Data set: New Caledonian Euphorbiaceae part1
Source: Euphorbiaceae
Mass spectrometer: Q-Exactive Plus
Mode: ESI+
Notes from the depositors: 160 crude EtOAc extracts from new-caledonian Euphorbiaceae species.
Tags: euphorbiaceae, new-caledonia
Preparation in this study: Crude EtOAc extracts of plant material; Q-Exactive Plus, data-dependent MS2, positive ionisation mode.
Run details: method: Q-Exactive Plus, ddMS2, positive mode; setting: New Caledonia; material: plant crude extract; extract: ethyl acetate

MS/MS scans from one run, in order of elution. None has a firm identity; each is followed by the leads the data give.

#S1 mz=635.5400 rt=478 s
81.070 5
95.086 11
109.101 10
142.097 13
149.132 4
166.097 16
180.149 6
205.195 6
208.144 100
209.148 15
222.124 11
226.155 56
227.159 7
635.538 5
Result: By mass alone: 166.097 C8H12N3O+, 142.097 C6H12N3O+, 109.101 C8H13+, 95.086 C7H11+.

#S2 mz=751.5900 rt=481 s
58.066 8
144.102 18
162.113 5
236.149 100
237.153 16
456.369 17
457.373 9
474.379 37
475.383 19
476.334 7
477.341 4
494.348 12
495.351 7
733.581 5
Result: Best ion formula, uncertain: C44H80NO8+.

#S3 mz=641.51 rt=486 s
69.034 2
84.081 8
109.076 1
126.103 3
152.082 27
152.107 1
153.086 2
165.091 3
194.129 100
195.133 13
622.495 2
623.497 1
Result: By mass alone: 152.082 C7H10N3O+, 84.081 C5H10N+.

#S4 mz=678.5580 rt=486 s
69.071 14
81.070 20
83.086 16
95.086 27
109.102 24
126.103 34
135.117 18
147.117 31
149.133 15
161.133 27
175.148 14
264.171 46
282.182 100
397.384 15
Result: By mass alone: 161.133 C12H17+, 149.133 C11H17+, 147.117 C11H15+, 135.117 C10H15+, 109.102 C8H13+, 95.086 C7H11+, 83.086 C6H11+, 81.070 C6H9+, 69.071 C5H9+.

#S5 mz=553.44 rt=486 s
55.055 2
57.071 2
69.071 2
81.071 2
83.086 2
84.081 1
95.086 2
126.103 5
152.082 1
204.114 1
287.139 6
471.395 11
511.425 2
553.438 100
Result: By mass alone: 152.082 C7H10N3O+, 95.086 C7H11+, 84.081 C5H10N+, 83.086 C6H11+, 81.071 C6H9+, 69.071 C5H9+, 57.071 C4H9+, 55.055 C4H7+.

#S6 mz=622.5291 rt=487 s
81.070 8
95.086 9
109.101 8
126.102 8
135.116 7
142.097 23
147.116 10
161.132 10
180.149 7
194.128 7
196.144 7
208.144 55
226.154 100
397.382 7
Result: By mass alone: 142.097 C6H12N3O+, 109.101 C8H13+, 95.086 C7H11+, 81.070 C6H9+.

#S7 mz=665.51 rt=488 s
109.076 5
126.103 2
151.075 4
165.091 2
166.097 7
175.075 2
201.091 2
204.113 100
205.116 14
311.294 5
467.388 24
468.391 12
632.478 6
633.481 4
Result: By mass alone: 166.097 C8H12N3O+, 109.076 C6H9N2+.

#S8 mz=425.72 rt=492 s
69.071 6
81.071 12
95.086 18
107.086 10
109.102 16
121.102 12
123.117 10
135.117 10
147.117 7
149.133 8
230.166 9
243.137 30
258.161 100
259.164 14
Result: By mass alone: 149.133 C11H17+, 147.117 C11H15+, 135.117 C10H15+, 123.117 C9H15+, 121.102 C9H13+, 109.102 C8H13+, 107.086 C8H11+, 95.086 C7H11+, 81.071 C6H9+.

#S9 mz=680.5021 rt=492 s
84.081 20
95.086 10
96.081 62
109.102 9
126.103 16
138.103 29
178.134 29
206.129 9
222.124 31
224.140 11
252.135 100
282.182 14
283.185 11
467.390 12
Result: By mass alone: 138.103 C7H12N3+, 109.102 C8H13+, 96.081 C6H10N+, 95.086 C7H11+, 84.081 C5H10N+.

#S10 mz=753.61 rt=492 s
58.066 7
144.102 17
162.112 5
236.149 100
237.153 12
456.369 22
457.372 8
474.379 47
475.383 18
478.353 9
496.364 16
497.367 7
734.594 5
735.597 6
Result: By mass alone: 144.102 C7H14NO2+, 58.066 C3H8N+.

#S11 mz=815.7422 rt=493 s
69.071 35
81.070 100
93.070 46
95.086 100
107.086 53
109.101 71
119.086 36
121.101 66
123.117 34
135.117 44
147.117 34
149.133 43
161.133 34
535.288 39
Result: By mass alone: 161.133 C12H17+, 149.133 C11H17+, 147.117 C11H15+, 135.117 C10H15+, 123.117 C9H15+, 121.101 C9H13+, 119.086 C9H11+, 109.101 C8H13+, 107.086 C8H11+, 95.086 C7H11+, 93.070 C7H9+, 81.070 C6H9+, 69.071 C5H9+.

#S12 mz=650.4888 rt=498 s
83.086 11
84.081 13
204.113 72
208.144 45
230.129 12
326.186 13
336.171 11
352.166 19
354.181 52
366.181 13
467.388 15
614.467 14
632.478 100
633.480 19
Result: By mass alone: 84.081 C5H10N+, 83.086 C6H11+.

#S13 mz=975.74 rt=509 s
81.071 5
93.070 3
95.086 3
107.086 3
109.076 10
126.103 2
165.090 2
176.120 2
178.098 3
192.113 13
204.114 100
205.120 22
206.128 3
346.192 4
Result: By mass alone: 109.076 C6H9N2+, 81.071 C6H9+.

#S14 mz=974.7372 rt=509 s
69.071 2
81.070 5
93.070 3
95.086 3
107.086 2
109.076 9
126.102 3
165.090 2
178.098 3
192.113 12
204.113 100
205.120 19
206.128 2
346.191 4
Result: By mass alone: 109.076 C6H9N2+, 81.070 C6H9+.

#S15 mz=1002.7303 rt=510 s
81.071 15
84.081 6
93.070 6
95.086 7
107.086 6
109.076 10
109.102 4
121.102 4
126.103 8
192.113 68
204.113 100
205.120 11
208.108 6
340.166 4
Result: By mass alone: 109.076 C6H9N2+, 107.086 C8H11+, 95.086 C7H11+, 93.070 C7H9+, 84.081 C5H10N+, 81.071 C6H9+.

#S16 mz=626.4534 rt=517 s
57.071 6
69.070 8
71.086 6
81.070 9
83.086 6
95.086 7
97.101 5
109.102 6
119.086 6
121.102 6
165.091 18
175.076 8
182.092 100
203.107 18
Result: By mass alone: 121.102 C9H13+, 119.086 C9H11+, 109.102 C8H13+, 97.101 C7H13+, 95.086 C7H11+, 83.086 C6H11+, 81.070 C6H9+, 71.086 C5H11+, 69.070 C5H9+, 57.071 C4H9+.

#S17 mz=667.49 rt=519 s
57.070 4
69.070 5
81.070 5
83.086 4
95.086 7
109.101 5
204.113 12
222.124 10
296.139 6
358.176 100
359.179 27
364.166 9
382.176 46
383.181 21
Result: By mass alone: 95.086 C7H11+, 81.070 C6H9+.

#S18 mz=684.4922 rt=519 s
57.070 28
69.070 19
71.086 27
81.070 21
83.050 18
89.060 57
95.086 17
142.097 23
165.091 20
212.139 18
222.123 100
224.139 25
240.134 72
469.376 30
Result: By mass alone: 142.097 C6H12N3O+, 95.086 C7H11+, 89.060 C4H9O2+, 83.050 C5H7O+, 81.070 C6H9+, 71.086 C5H11+, 69.070 C5H9+, 57.070 C4H9+.

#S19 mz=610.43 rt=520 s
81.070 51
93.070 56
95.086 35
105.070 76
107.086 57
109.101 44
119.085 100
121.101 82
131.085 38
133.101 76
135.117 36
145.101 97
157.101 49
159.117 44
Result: Best ion formula, uncertain: C42H57O3+. What was isolated is the M+1 isotope of that ion. Confidence 0.65.

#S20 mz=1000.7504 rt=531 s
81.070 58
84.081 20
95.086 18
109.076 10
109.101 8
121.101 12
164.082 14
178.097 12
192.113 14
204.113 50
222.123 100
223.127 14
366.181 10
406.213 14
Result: By mass alone: 121.101 C9H13+, 109.101 C8H13+, 109.076 C6H9N2+, 95.086 C7H11+, 84.081 C5H10N+, 81.070 C6H9+.

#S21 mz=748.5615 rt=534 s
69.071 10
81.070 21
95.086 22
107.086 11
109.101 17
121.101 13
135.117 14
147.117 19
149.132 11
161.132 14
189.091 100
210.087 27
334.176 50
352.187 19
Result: By mass alone: 161.132 C12H17+, 149.132 C11H17+, 147.117 C11H15+, 135.117 C10H15+, 121.101 C9H13+, 109.101 C8H13+, 107.086 C8H11+, 95.086 C7H11+, 81.070 C6H9+, 69.071 C5H9+.

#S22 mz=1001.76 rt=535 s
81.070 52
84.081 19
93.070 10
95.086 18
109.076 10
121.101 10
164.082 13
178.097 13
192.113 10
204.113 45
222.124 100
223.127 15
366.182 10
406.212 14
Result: By mass alone: 121.101 C9H13+, 109.076 C6H9N2+, 95.086 C7H11+, 93.070 C7H9+, 84.081 C5H10N+, 81.070 C6H9+.

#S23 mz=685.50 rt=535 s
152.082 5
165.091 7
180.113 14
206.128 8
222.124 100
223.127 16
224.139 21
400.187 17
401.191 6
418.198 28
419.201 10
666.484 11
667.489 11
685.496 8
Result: By mass alone: 152.082 C7H10N3O+.

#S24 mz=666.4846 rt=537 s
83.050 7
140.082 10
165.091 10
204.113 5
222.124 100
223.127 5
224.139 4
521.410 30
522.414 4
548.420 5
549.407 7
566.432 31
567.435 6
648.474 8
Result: By mass alone: 140.082 C6H10N3O+, 83.050 C5H7O+.

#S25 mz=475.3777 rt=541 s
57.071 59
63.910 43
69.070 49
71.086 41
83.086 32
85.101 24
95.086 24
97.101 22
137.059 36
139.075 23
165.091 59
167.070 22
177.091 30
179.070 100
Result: By mass alone: 97.101 C7H13+, 95.086 C7H11+, 85.101 C6H13+, 83.086 C6H11+, 71.086 C5H11+, 69.070 C5H9+, 57.071 C4H9+.

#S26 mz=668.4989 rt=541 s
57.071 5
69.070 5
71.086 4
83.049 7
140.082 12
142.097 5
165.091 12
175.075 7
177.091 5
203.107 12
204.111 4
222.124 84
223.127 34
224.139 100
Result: By mass alone: 142.097 C6H12N3O+, 140.082 C6H10N3O+, 83.049 C5H7O+, 69.070 C5H9+, 57.071 C4H9+.

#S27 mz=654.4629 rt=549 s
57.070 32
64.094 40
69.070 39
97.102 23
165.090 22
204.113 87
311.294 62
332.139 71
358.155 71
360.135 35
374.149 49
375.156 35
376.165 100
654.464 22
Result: By mass alone: 97.102 C7H13+, 69.070 C5H9+, 57.070 C4H9+.

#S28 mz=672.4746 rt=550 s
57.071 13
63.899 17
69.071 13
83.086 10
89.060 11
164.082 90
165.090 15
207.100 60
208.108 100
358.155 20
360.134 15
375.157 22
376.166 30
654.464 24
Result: By mass alone: 89.060 C4H9O2+, 83.086 C6H11+, 69.071 C5H9+, 57.071 C4H9+.

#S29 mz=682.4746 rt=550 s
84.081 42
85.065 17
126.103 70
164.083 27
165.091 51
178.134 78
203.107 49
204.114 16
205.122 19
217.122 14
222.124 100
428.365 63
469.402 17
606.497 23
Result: By mass alone: 85.065 C5H9O+, 84.081 C5H10N+.
